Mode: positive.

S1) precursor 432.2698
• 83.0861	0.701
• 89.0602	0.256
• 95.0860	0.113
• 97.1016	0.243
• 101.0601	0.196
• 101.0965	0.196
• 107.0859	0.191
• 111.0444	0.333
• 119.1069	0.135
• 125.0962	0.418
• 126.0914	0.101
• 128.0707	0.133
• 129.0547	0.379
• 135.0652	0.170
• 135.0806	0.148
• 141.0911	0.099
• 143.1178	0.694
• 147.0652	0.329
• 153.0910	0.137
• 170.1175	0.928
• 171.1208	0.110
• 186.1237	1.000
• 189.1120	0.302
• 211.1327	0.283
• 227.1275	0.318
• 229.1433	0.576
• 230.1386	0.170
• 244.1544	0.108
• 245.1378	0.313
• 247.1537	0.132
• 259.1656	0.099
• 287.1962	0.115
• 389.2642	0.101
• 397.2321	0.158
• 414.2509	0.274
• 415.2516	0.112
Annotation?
Precursor loses H2O + NH3 to 397.2321, HNCO to 389.2642. Low-mass fragments fit 119.1069 C6H15O2+, 107.0859 C8H11+, 101.0965 C6H13O+, 101.0601 C5H9O2+, 97.1016 C7H13+, 95.0860 C7H11+, 89.0602 C4H9O2+, 83.0861 C6H11+. Formula candidates: C20H38N3O7+ 0.13. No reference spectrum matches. Retention 216 s.

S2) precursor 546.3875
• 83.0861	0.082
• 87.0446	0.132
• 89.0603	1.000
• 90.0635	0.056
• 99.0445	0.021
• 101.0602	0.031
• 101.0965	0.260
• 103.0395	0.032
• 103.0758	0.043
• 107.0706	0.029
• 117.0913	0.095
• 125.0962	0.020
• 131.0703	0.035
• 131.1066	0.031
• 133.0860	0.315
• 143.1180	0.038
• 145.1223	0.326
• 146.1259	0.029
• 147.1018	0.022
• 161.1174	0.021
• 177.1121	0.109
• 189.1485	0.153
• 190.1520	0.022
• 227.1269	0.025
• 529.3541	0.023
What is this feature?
Low-mass fragments fit 101.0965 C6H13O+, 89.0603 C4H9O2+, 87.0446 C4H7O2+, 83.0861 C6H11+. Formula: undetermined. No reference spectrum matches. Retention 216 s.

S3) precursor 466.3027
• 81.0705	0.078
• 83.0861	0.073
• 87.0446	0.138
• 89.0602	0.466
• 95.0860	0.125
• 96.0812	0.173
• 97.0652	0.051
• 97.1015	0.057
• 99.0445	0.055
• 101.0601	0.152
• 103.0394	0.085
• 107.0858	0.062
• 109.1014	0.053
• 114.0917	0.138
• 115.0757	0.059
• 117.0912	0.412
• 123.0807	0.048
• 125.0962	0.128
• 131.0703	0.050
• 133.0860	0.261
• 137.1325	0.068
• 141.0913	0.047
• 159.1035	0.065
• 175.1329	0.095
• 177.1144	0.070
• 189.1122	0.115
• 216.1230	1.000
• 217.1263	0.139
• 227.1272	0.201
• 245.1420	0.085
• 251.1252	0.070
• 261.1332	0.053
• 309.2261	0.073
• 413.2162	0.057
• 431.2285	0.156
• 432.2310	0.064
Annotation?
Low-mass fragments fit 137.1325 C10H17+, 109.1014 C8H13+, 107.0858 C8H11+, 103.0394 C4H7O3+, 101.0601 C5H9O2+, 99.0445 C5H7O2+, 97.1015 C7H13+, 97.0652 C6H9O+, 96.0812 C6H10N+, 95.0860 C7H11+, 89.0602 C4H9O2+, 87.0446 C4H7O2+, 83.0861 C6H11+, 81.0705 C6H9+. Formula candidates: C22H44NO9+ 0.26. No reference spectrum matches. Retention 217 s.

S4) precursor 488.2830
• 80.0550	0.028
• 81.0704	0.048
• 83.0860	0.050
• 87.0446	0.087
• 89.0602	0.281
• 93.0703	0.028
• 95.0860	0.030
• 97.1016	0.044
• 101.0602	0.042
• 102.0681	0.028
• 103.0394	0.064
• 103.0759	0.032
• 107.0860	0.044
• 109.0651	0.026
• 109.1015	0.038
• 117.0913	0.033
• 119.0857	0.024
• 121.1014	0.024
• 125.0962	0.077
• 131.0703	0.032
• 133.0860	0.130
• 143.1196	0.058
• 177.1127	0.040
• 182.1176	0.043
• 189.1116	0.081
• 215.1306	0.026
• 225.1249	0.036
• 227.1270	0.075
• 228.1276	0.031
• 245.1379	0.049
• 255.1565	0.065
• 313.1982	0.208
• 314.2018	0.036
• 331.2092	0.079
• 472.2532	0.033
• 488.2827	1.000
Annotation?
Low-mass fragments fit 121.1014 C9H13+, 119.0857 C9H11+, 109.1015 C8H13+, 107.0860 C8H11+, 103.0759 C5H11O2+, 103.0394 C4H7O3+, 101.0602 C5H9O2+, 97.1016 C7H13+, 95.0860 C7H11+, 93.0703 C7H9+, 89.0602 C4H9O2+, 87.0446 C4H7O2+, 83.0860 C6H11+, 81.0704 C6H9+. Formula: undetermined. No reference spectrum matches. Retention 217 s.

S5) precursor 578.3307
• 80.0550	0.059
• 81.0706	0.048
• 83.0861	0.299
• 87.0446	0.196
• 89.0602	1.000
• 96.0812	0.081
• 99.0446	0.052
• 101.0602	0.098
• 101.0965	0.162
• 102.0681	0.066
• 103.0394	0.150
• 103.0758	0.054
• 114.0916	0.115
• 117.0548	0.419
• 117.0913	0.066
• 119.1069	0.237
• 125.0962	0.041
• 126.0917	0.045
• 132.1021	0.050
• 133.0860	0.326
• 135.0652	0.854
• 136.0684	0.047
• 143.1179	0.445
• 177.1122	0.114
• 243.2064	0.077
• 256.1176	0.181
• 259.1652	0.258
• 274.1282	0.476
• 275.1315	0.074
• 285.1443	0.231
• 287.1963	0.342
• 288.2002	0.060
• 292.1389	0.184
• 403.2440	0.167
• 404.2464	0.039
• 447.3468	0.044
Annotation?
Low-mass fragments fit 119.1069 C6H15O2+, 117.0548 C5H9O3+, 103.0758 C5H11O2+, 103.0394 C4H7O3+, 101.0965 C6H13O+, 101.0602 C5H9O2+, 99.0446 C5H7O2+, 96.0812 C6H10N+, 89.0602 C4H9O2+, 87.0446 C4H7O2+, 83.0861 C6H11+. Formula: undetermined. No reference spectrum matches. Retention 217 s.

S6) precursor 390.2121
• 82.0657	0.305 C5H8N+
• 83.0497	0.058 C5H7O+
• 83.0861	0.681 C6H11+
• 89.0602	0.115 C4H9O2+
• 97.1016	0.087 C7H13+
• 100.0761	0.519 C5H10NO+
• 101.0601	0.519 C5H9O2+
• 101.0964	0.130 C6H13O+
• 111.0443	0.425 C6H7O2+
• 111.0807	0.092 C7H11O+
• 119.1068	0.110 C6H15O2+
• 125.0962	0.130 C8H13O+
• 129.0547	0.472 C6H9O3+
• 135.0651	0.062 C5H11O4+
• 141.0909	0.089 C8H13O2+
• 144.0655	1.000 C6H10NO3+
• 145.0691	0.068
• 147.0651	0.349 C6H11O4+
• 149.0232	0.414 C8H5O3+
• 175.0966	0.097 C8H15O4+
• 189.1120	0.086 C9H17O4+
• 211.1326	0.260 C12H19O3+ (C6H13NO5 lost)
• 213.1116	0.054 C11H17O4+ (C7H15NO4 lost)
• 216.1227	0.068 C10H18NO4+ (C8H14O4 lost)
• 217.1428	0.053 C11H21O4+ (C7H11NO4 lost)
• 226.1434	0.110 C12H20NO3+ (C6H12O5 lost)
• 227.1272	0.064 C12H19O4+ (C6H13NO4 lost)
• 229.1432	0.320 C12H21O4+ (C6H11NO4 lost)
• 231.1221	0.058 C11H19O5+ (C7H13NO3 lost)
• 244.1540	0.093 C12H22NO4+ (C6H10O4 lost)
• 245.1372	0.119
• 247.1535	0.060 C12H23O5+ (C6H9NO3 lost)
• 271.1901	0.071 C15H27O4+ (C3H5NO4 lost)
• 354.1909	0.081 C18H28NO6+ (2 H2O lost)
• 355.2128	0.065
• 373.2220	0.196
Which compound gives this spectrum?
Ion C18H32NO8+, likely [M+H]+ of C18H31NO8; structure open. Estimated probability 0.80. Retention 218 s.

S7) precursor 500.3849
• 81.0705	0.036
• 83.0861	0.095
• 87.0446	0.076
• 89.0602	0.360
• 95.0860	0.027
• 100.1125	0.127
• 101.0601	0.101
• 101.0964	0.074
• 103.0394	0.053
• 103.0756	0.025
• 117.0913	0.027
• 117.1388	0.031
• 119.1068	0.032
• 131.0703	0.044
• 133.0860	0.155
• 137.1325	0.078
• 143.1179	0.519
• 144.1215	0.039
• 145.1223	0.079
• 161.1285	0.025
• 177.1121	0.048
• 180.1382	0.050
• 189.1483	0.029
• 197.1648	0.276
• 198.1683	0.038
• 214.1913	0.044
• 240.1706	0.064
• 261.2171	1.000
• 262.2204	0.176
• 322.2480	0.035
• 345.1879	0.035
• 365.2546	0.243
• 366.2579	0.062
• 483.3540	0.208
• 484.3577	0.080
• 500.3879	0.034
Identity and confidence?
Low-mass fragments fit 137.1325 C10H17+, 103.0394 C4H7O3+, 101.0601 C5H9O2+, 100.1125 C6H14N+, 89.0602 C4H9O2+, 87.0446 C4H7O2+, 83.0861 C6H11+. Formula: undetermined. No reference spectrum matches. Retention 218 s.

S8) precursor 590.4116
• 83.0861	0.070 C6H11+
• 87.0446	0.136 C4H7O2+
• 89.0602	1.000 C4H9O2+
• 90.0635	0.054
• 101.0601	0.047 C5H9O2+
• 101.0965	0.227 C6H13O+
• 103.0393	0.035
• 103.0757	0.035
• 107.0706	0.022
• 117.0912	0.119 C6H13O2+
• 131.0704	0.037
• 131.1068	0.031
• 133.0860	0.351
• 134.0894	0.026
• 143.1180	0.027
• 145.1223	0.296 C8H17O2+
• 146.1257	0.035
• 147.1015	0.022
• 161.1172	0.023
• 171.1132	0.020
• 177.1122	0.119
• 189.1485	0.151 C10H21O3+
• 221.1380	0.027
What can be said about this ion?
Ion formula probably C27H60NO12+. Estimated probability 0.80. Retention 219 s.

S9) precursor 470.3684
• 81.0705	0.063 C6H9+
• 83.0861	0.088 C6H11+
• 87.0446	0.161 C4H7O2+
• 89.0602	0.698 C4H9O2+
• 93.0704	0.045 C7H9+
• 95.0860	0.061 C7H11+
• 97.0652	0.045 C6H9O+
• 99.0809	0.055 C6H11O+
• 101.0601	0.096 C5H9O2+
• 101.0965	0.144 C6H13O+
• 103.0394	0.194 C4H7O3+
• 103.0758	0.127 C5H11O2+
• 107.0859	0.053 C8H11+
• 109.1015	0.046 C8H13+
• 115.0757	0.195 C6H11O2+
• 117.0548	0.094 C5H9O3+
• 117.0913	1.000 C6H13O2+
• 118.0947	0.083
• 125.0962	0.063 C8H13O+
• 131.0704	0.461 C6H11O3+
• 133.0860	0.254
• 143.1179	0.044
• 145.0496	0.063 C6H9O4+
• 145.1223	0.154 C8H17O2+
• 175.0965	0.055 C8H15O4+
• 175.1329	0.410 C9H19O3+
• 176.1361	0.058
• 177.1122	0.079
• 189.1121	0.051 C9H17O4+
• 189.1484	0.069 C10H21O3+
• 203.0910	0.059 C9H15O5+
• 227.1269	0.047
• 233.1746	0.167 C12H25O4+
• 309.1485	0.195
• 425.3104	0.161 C21H45O8+ (C2H7N lost)
• 447.3475	0.060
Which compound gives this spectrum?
Ion C23H52NO8+, likely [M+NH4]+ of C23H48O8; structure open. Estimated probability 0.76. Retention 219 s.
Chance of each structure for C23H48O8 [M+NH4]+: CCOCC(C)OCC(C)OCC(C)OCC(C)OCC(C)OCC(C)OCC(C)O 0.37; CCOC(C)COC(C)COC(C)COC(C)COC(C)COC(C)COC(C)CO 0.09; other 0.54

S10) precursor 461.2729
• 83.0861	0.040 C6H11+
• 89.0602	0.017
• 101.0601	0.018
• 111.0444	0.023
• 129.0548	0.031
• 143.1180	0.037
• 147.0653	0.022
• 211.1327	0.019
• 229.1432	0.040 C12H21O4+
• 371.2402	0.031
• 389.2508	0.808 C18H38NaO7+ (C3H4O2 lost)
• 390.2539	0.199
• 391.2564	0.021
• 461.2719	1.000 precursor
Annotation?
Tentatively CCCCCCOCCOCCOCCOCCOCCOCCOCCC(=O)O or a related isomer (C21H42O9, [M+Na]+). Class: Carboxylic acids and derivatives. Estimated probability 0.51. Retention 219 s.
Chance of each structure for C21H42O9 [M+Na]+: CCCCCCOCCOCCOCCOCCOCCOCCOCCC(=O)O 0.38; CC(O)COC(C)COC(C)COC(C)COC(C)COC(C)COCCC(=O)O 0.17; CC(O)COC(C)COC(C)COC(C)COC(C)COC(C)COC(C)C(=O)O (in silico) 0.03; other 0.42

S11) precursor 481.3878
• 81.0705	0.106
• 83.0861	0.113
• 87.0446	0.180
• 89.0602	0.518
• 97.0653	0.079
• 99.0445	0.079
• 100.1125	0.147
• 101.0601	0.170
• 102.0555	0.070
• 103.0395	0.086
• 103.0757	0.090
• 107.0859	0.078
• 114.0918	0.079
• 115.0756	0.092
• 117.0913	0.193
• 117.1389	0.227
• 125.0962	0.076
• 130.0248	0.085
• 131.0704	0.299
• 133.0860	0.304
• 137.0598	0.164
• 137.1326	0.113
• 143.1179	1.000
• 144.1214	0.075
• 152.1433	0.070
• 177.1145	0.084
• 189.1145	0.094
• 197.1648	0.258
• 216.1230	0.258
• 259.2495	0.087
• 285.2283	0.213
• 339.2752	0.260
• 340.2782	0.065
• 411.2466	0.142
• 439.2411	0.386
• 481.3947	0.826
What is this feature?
Low-mass fragments fit 152.1433 C10H18N+, 137.1326 C10H17+, 117.1389 C6H17N2+, 114.0918 C6H12NO+, 107.0859 C8H11+, 103.0395 C4H7O3+, 102.0555 C4H8NO2+, 101.0601 C5H9O2+, 100.1125 C6H14N+, 99.0445 C5H7O2+, 97.0653 C6H9O+, 89.0602 C4H9O2+, 87.0446 C4H7O2+, 83.0861 C6H11+, 81.0705 C6H9+. Formula: undetermined. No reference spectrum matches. Retention 219 s.

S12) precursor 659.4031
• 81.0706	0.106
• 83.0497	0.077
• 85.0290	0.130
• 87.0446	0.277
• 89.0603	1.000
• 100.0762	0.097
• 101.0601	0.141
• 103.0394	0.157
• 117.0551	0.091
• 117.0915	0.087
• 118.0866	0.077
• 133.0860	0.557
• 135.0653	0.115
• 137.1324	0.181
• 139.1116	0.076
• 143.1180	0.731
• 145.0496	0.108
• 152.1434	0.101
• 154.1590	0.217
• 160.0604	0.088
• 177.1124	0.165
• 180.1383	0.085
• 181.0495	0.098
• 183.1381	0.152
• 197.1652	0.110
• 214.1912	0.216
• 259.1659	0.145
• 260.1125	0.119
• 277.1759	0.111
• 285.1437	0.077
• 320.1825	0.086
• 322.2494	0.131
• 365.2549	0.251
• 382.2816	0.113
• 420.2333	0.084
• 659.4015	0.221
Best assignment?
Low-mass fragments fit 154.1590 C10H20N+, 152.1434 C10H18N+, 137.1324 C10H17+, 118.0866 C5H12NO2+, 117.0915 C6H13O2+, 117.0551 C5H9O3+, 103.0394 C4H7O3+, 101.0601 C5H9O2+, 100.0762 C5H10NO+, 89.0603 C4H9O2+, 87.0446 C4H7O2+, 85.0290 C4H5O2+, 83.0497 C5H7O+, 81.0706 C6H9+. Formula: undetermined. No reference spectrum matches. Retention 220 s.

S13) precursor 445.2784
• 81.0704	0.005 C6H9+
• 83.0861	0.011 C6H11+
• 89.0603	0.016 C4H9O2+
• 95.0860	0.006 C7H11+
• 101.0601	0.007 C5H9O2+
• 107.0858	0.005 C8H11+
• 109.1015	0.005 C8H13+
• 111.0445	0.005 C6H7O2+
• 125.0961	0.008 C8H13O+
• 129.0548	0.005 C6H9O3+
• 133.0860	0.007
• 143.1195	0.006
• 445.2771	1.000 precursor
Which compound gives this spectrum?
Ion formula probably C21H42NaO8+. This ion alone may not settle the call. Estimated probability 0.56. Retention 221 s.

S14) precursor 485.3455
• 81.0705	0.024
• 83.0860	0.026
• 87.0446	0.056 C4H7O2+
• 89.0602	0.150 C4H9O2+
• 95.0862	0.024
• 97.0653	0.021
• 99.0809	0.051 C6H11O+
• 101.0601	0.109 C5H9O2+
• 101.0965	0.044 C6H13O+
• 102.0554	0.313 C4H8NO2+
• 103.0393	0.032
• 103.0757	0.081 C5H11O2+
• 114.0916	0.047 C6H12NO+
• 115.0756	0.102 C6H11O2+
• 117.0913	1.000 C6H13O2+
• 118.0945	0.077
• 131.0704	0.393 C6H11O3+
• 132.0738	0.059
• 132.1019	0.041 C6H14NO2+
• 133.0859	0.074
• 142.0864	0.023
• 143.1180	0.020
• 159.0654	0.034
• 175.1329	0.422 C9H19O3+
• 176.1364	0.055
• 177.1122	0.024
• 189.1121	0.038
• 233.1745	0.168 C12H25O4+
• 251.1852	0.062 C12H27O5+
• 291.2165	0.036
• 309.2271	0.021
• 325.1433	0.084
• 425.3105	0.294 C21H45O8+ (CH4N2O lost)
• 426.3140	0.093
• 447.3465	0.033
What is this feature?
Ion formula probably C22H49N2O9+. Estimated probability 0.53. Retention 221 s.

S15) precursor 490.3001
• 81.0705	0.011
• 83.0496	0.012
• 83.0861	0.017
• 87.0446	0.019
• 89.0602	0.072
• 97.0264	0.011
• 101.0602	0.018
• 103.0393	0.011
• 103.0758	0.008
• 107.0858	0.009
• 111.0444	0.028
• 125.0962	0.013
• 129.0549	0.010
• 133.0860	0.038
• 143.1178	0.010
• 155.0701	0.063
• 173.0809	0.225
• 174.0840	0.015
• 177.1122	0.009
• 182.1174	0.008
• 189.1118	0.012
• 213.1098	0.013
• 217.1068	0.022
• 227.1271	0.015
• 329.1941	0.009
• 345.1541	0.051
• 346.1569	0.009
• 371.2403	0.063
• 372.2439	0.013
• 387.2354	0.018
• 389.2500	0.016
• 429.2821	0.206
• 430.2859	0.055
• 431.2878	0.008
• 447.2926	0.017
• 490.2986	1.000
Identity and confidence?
Low-mass fragments fit 101.0602 C5H9O2+, 89.0602 C4H9O2+, 87.0446 C4H7O2+, 83.0861 C6H11+, 83.0496 C5H7O+. Formula: undetermined. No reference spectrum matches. Retention 221 s.

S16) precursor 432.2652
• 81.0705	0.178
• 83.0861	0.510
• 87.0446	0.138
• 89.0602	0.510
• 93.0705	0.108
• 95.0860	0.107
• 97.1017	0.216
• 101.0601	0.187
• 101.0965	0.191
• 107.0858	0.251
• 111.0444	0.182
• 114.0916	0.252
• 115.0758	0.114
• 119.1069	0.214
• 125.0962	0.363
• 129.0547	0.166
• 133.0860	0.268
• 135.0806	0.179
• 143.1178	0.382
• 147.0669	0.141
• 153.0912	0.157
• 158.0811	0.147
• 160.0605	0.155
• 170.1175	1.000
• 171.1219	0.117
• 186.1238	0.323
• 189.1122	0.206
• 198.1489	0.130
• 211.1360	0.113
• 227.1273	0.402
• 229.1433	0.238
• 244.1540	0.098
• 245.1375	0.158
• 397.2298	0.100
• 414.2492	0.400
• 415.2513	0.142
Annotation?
Precursor loses H2O + NH3 to 397.2298. Low-mass fragments fit 119.1069 C6H15O2+, 107.0858 C8H11+, 101.0601 C5H9O2+, 97.1017 C7H13+, 95.0860 C7H11+, 93.0705 C7H9+, 89.0602 C4H9O2+, 87.0446 C4H7O2+, 83.0861 C6H11+, 81.0705 C6H9+. Formula: undetermined. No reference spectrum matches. Retention 221 s.

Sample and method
Listed for the study as a whole: Homo sapiens, environmental samples
MS platform: Orbitrap (Q-Exactive)
Preparation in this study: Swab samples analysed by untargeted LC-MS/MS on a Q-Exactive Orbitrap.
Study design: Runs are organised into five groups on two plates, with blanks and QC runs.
Run details: material: swab
